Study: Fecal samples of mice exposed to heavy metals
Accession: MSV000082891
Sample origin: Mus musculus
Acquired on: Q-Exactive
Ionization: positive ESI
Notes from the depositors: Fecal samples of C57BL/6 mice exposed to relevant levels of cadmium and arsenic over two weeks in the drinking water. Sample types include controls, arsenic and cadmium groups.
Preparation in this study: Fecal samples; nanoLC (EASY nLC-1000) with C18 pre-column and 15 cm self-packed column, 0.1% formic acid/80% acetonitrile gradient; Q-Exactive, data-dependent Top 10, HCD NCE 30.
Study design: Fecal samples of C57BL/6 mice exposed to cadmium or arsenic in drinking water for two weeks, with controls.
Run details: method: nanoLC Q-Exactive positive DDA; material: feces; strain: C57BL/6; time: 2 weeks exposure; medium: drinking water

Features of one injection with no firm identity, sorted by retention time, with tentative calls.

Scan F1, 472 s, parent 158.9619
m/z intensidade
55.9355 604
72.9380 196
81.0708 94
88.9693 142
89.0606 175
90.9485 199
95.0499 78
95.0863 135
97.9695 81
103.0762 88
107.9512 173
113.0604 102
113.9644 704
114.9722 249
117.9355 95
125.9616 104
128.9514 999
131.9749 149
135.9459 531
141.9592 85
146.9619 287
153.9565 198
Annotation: Likely inorganic or metal-containing ion.

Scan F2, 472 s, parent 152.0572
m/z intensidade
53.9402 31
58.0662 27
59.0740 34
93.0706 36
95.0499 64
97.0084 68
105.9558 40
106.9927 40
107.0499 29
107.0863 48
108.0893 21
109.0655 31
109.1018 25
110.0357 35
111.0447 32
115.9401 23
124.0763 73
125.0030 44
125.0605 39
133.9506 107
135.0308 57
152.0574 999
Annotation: Ion formula probably C5H6N5O+. A better scan would help confirm this.

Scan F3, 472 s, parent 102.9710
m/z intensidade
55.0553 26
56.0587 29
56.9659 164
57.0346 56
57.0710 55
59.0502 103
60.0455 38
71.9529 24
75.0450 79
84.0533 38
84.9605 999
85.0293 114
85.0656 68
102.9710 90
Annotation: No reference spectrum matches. No formula scored well. Neutral losses: H2O to 84.9605, CH2O2 to 56.9659.
